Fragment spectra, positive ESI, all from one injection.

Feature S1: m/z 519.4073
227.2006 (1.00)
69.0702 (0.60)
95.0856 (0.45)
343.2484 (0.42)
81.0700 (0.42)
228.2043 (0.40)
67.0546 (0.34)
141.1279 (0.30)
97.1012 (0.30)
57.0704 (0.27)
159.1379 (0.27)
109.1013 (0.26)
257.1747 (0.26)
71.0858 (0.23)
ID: Formula candidates: C29H59O5S+ (94% of fragment height). By mass alone: 141.1279 C9H17O+, 95.0856 C7H11+, 81.0700 C6H9+, 69.0702 C5H9+, 67.0546 C5H7+. Retention 417 s.

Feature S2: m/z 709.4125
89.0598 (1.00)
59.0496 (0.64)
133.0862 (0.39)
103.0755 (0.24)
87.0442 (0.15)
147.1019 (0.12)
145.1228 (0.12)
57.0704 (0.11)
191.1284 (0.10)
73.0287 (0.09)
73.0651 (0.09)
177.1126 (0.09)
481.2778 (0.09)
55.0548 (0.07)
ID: Formula candidates: C33H61N2O14+ (93% of fragment height). By mass alone: 133.0862 C6H13O3+, 103.0755 C5H11O2+, 89.0598 C4H9O2+, 87.0442 C4H7O2+, 59.0496 C3H7O+. Often a marker: 133.0862 (polyethylene glycol unit), 89.0598 (polyethylene glycol unit); isomers are possible. Retention 382 s.

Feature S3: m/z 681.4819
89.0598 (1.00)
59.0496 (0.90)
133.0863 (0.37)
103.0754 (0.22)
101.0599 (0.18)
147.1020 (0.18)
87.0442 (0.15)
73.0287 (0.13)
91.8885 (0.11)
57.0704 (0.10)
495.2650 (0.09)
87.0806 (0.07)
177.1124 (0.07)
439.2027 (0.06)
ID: By mass alone: 133.0863 C6H13O3+, 103.0754 C5H11O2+, 101.0599 C5H9O2+, 89.0598 C4H9O2+, 59.0496 C3H7O+. Often a marker: 133.0863 (polyethylene glycol unit), 89.0598 (polyethylene glycol unit); isomers are possible. Retention 432 s.

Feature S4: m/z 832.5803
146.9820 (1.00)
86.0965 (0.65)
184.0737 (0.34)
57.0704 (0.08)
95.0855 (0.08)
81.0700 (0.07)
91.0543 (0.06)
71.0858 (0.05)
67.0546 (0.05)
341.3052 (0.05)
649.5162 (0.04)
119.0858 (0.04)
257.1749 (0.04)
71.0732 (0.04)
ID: A weak lead: PC 38:4, C46H84NO8P, [M+Na]+. Retention 395 s.

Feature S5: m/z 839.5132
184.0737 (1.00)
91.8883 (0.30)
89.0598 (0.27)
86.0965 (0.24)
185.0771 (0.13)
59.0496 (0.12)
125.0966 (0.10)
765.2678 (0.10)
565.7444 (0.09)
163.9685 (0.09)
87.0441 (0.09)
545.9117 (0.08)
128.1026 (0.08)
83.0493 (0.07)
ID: By mass alone: 125.0966 C8H13O+, 89.0598 C4H9O2+, 87.0441 C4H7O2+, 86.0965 C5H12N+, 59.0496 C3H7O+. Often a marker: 89.0598 (polyethylene glycol unit); isomers are possible. Retention 387 s.

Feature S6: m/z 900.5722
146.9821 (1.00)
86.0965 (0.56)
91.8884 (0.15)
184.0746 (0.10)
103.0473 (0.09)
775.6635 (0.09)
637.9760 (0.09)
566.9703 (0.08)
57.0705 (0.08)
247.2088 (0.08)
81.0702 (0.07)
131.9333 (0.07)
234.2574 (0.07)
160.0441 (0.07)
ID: Tentative composition C49H84NNaO10P+. Another ion of the same compound would help confirm this. Retention 417 s.

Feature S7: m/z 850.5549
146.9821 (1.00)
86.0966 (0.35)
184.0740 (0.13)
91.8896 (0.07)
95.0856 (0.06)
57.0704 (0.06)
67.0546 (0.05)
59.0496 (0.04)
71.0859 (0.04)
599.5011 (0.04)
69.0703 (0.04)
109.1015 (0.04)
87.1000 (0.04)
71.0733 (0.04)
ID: By mass alone: 95.0856 C7H11+, 86.0966 C5H12N+, 67.0546 C5H7+, 57.0704 C4H9+. Retention 413 s.

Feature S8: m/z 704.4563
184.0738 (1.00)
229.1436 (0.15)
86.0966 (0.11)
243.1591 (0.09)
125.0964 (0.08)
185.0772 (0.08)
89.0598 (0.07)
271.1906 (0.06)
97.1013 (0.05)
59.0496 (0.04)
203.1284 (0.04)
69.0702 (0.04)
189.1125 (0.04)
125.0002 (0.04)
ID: Formula candidates: C34H67NNaO12+ (95% of fragment height). By mass alone: 125.0964 C8H13O+, 97.1013 C7H13+, 89.0598 C4H9O2+, 86.0966 C5H12N+. Retention 382 s.

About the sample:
Sample origin: Homo sapiens
Mass spectrometer: Q Exactive
Study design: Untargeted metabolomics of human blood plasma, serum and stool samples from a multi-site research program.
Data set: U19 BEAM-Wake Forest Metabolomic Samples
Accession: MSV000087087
